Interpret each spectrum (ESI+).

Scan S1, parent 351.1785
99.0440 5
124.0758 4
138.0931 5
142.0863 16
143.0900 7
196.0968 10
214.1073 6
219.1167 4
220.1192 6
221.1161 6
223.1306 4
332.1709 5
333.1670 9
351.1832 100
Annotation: Losses from the precursor: H2O to 333.1670. Eluted at 2.8 min.

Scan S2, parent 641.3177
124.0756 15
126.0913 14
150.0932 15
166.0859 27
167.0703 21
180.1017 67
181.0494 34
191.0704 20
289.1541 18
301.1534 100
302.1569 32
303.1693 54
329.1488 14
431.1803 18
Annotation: Ion formula probably C33H45N4O9+. This ion alone may not settle the call. Eluted at 3.9 min.

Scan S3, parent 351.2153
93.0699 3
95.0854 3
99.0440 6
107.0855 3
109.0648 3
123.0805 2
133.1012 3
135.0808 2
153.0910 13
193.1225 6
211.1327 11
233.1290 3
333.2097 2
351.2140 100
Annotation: Likely formula C20H30O5 ([M+H]+, ion C20H31O5+). Eluted at 3.4 min.

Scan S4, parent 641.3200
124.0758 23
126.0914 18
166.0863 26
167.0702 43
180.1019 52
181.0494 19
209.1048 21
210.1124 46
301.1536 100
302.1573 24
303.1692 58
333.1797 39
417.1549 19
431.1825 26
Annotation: Unassigned. Eluted at 3.5 min.

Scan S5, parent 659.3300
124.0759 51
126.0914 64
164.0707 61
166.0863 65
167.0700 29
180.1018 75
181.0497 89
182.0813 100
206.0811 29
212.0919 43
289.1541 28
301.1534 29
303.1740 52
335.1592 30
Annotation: No confident match or formula. Eluted at 3.3 min.

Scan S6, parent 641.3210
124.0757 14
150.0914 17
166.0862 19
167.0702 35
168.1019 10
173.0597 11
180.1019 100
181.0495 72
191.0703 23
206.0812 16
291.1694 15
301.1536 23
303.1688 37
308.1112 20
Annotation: Unknown. Eluted at 3.7 min.

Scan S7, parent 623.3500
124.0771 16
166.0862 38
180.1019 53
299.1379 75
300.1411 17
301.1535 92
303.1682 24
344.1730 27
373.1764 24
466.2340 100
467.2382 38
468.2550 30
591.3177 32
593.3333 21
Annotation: Unassigned. Eluted at 3.3 min.

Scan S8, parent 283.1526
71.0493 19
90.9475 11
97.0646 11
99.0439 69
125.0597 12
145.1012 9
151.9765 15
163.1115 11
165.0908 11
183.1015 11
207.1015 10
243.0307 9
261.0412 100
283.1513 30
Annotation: Ion formula probably C15H23O5+. A better scan would help confirm this. Eluted at 2.6 min.
Ranked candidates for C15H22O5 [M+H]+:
- 2,5,8,11,14-Pentadecanepentone, CC(=O)CCC(=O)CCC(=O)CCC(=O)CCC(C)=O (0.11)
- 4,4-bis(2-oxopropyl)nonane-2,5,8-trione, CC(=O)CCC(=O)C(CC(C)=O)(CC(C)=O)CC(C)=O (0.05)
- something else (0.84)

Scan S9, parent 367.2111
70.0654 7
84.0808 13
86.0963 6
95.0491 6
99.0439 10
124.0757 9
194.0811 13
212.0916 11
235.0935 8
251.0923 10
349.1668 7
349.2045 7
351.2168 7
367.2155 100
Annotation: Low-mass fragments fit 86.0963 C5H12N+, 84.0808 C5H10N+, 70.0654 C4H8N+. Commonly read as 86.0963 (leucine or isoleucine immonium), 84.0808 (lysine or pipecolate immonium), 70.0654 (proline immonium), though other structures fit. Eluted at 2.5 min.

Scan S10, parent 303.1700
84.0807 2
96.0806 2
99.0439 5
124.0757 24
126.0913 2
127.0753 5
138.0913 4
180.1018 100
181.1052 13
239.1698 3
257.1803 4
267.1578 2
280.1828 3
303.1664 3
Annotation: Fragment formulas: 180.1018 C10H14NO2+, 127.0753 C7H11O2+, 124.0757 C7H10NO+, 99.0439 C5H7O2+. Ion formula probably C17H23N2O3+. Eluted at 2.5 min.

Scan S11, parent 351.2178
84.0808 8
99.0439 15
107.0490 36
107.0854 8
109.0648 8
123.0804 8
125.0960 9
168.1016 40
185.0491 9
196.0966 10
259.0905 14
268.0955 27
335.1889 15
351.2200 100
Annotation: Low-mass fragments fit 107.0854 C8H11+, 84.0808 C5H10N+. Commonly read as 84.0808 (lysine or pipecolate immonium), though other structures fit. Eluted at 2.7 min.

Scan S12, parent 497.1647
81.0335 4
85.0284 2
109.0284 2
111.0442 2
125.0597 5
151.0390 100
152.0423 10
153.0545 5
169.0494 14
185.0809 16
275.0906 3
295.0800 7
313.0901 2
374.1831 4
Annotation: Tentatively COc1cc(C(=O)OCC2OC(Oc3cc(OC)c(OC)c(OC)c3)C(O)C(O)C2O)ccc1O or a related isomer (C23H28O12, [M+H]+). Eluted at 2.9 min.
Ranked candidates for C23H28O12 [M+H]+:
- COc1cc(C(=O)OCC2OC(Oc3cc(OC)c(OC)c(OC)c3)C(O)C(O)C2O)ccc1O (0.42)
- something else (0.58)

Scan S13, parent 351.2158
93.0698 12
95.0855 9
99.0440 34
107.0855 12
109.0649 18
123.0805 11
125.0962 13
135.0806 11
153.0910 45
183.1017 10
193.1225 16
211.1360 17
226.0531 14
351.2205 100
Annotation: Low-mass fragments fit 107.0855 C8H11+, 95.0855 C7H11+, 93.0698 C7H9+. Eluted at 3.2 min.

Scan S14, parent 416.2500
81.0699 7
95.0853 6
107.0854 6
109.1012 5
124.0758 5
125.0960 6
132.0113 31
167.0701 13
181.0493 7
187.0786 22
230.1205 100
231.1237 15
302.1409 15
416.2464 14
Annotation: Low-mass fragments fit 109.1012 C8H13+, 107.0854 C8H11+, 95.0853 C7H11+, 81.0699 C6H9+. Eluted at 3.8 min.

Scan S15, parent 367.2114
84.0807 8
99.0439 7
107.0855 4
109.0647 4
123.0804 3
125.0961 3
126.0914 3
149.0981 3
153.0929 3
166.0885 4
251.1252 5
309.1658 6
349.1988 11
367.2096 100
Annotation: Low-mass fragments fit 107.0855 C8H11+, 84.0807 C5H10N+. Commonly read as 84.0807 (lysine or pipecolate immonium), though other structures fit. Eluted at 2.9 min.

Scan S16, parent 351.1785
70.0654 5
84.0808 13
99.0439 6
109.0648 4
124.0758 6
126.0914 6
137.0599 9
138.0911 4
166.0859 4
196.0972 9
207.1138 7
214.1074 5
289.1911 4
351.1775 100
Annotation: Low-mass fragments fit 84.0808 C5H10N+, 70.0654 C4H8N+. Commonly read as 84.0808 (lysine or pipecolate immonium), 70.0654 (proline immonium), though other structures fit. Eluted at 2.6 min.

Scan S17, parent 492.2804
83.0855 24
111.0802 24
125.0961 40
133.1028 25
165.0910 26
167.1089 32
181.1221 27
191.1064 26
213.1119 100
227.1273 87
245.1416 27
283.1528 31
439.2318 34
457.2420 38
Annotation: Fragment formulas: 227.1273 C12H19O4+, 213.1119 C11H17O4+. Ion formula probably C23H42NO10+. Eluted at 3.8 min.

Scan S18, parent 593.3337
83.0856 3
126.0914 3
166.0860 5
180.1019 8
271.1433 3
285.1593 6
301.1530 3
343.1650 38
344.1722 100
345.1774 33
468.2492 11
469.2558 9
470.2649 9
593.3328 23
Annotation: Likely formula C33H44N4O6 ([M+H]+, ion C33H45N4O6+). Eluted at 3.4 min.
Ranked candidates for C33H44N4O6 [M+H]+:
- CCC1=C(C)C(Cc2[nH]c(C=C3N=C(CC4NC(=O)C(C)C4CC)C(C)=C3CCC(=O)O)c(CCC(=O)O)c2C)NC1=O (in silico) (0.16)
- something else (0.84)

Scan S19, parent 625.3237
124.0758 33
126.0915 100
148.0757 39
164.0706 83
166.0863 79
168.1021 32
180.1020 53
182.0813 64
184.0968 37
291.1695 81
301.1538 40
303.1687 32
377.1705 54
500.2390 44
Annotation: Fragments: 291.1695 C16H23N2O3+, 166.0863 C9H12NO2+, 164.0706 C9H10NO2+, 126.0915 C7H12NO+. Ion formula probably C33H45N4O8+. Eluted at 3.5 min.

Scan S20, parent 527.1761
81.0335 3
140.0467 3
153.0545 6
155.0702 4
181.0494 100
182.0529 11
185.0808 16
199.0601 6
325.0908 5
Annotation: Tentatively COc1cc(C(=O)OCC2OC(Oc3cc(OC)c(OC)c(OC)c3)C(O)C(O)C2O)cc(OC)c1O or a related isomer (C24H30O13, [M+H]+). Eluted at 2.8 min.
Ranked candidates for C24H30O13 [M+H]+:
- COc1cc(C(=O)OCC2OC(Oc3cc(OC)c(OC)c(OC)c3)C(O)C(O)C2O)cc(OC)c1O (0.12)
- COc1cc(OC)c(OC2OC(COC(=O)c3cc(OC)c(O)c(OC)c3)C(O)C(O)C2O)c(OC)c1 (in silico) (0.04)
- something else (0.84)

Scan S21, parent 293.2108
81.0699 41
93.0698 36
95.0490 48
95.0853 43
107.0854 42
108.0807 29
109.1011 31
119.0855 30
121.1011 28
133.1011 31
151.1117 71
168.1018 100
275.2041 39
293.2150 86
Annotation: Low-mass fragments fit 133.1011 C10H13+, 121.1011 C9H13+, 119.0855 C9H11+, 109.1011 C8H13+, 107.0854 C8H11+, 95.0853 C7H11+, 93.0698 C7H9+, 81.0699 C6H9+. Eluted at 4.1 min.

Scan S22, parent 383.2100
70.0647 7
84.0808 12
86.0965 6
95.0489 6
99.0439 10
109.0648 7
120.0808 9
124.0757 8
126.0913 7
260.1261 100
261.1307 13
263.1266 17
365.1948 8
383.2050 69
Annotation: Low-mass fragments fit 120.0808 C8H10N+, 86.0965 C5H12N+, 84.0808 C5H10N+, 70.0647 C4H8N+. Eluted at 2.5 min.

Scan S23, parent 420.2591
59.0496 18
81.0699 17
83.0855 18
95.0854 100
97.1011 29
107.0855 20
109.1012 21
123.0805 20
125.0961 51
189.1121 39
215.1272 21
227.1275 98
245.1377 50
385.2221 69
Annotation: Ion formula probably C20H38NO8+. Eluted at 3.8 min.

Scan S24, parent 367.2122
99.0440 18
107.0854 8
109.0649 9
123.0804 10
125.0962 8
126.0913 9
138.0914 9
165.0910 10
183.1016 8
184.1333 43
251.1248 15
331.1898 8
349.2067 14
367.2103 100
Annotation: Losses from the precursor: 2 H2O to 331.1898. Low-mass fragments fit 107.0854 C8H11+. Eluted at 3.0 min.

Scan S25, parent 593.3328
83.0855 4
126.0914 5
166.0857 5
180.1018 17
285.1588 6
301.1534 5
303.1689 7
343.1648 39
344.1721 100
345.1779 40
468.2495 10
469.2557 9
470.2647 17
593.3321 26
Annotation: Fragment formulas: 343.1648 C19H23N2O4+, 180.1018 C10H14NO2+. Likely formula C33H44N4O6 ([M+H]+, ion C33H45N4O6+). Eluted at 4.0 min.
Ranked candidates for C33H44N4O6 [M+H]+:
- CCC1=C(C)C(Cc2[nH]c(C=C3N=C(CC4NC(=O)C(C)C4CC)C(C)=C3CCC(=O)O)c(CCC(=O)O)c2C)NC1=O (in silico) (0.16)
- something else (0.84)

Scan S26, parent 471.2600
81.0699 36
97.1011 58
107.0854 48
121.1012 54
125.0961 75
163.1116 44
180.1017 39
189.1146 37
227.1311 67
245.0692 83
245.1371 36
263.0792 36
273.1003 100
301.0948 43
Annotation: Ion formula probably C24H39O9+. A better scan would help confirm this. Eluted at 3.9 min.

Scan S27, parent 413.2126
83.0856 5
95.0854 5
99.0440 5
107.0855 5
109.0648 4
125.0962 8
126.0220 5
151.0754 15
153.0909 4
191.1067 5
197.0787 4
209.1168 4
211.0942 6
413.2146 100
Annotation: Low-mass fragments fit 107.0855 C8H11+, 95.0854 C7H11+, 83.0856 C6H11+. Eluted at 3.5 min.

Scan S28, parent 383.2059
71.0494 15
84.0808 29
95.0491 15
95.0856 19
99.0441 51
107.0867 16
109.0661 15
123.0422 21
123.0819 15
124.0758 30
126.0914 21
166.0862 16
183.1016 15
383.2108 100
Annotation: Low-mass fragments fit 95.0856 C7H11+, 84.0808 C5H10N+, 71.0494 C4H7O+. Commonly read as 84.0808 (lysine or pipecolate immonium), though other structures fit. Eluted at 3.0 min.

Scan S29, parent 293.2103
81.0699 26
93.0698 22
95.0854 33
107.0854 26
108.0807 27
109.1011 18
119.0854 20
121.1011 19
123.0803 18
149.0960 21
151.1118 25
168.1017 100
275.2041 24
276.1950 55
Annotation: Fragments: 151.1118 C10H15O+, 107.0854 C8H11+, 95.0854 C7H11+, 81.0699 C6H9+. Ion formula C18H29O3+; adduct and structure open. Eluted at 3.8 min.

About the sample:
Organism: Homo sapiens
Acquired on: Q Exactive
Preparation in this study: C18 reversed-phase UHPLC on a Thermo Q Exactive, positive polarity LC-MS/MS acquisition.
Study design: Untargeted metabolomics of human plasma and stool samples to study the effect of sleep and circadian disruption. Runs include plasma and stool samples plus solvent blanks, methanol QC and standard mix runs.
Material: feces
Method: C18 RP-UHPLC, positive mode, Q Exactive
Study: ONR HumanStudy
Keywords: Sleep
Accession: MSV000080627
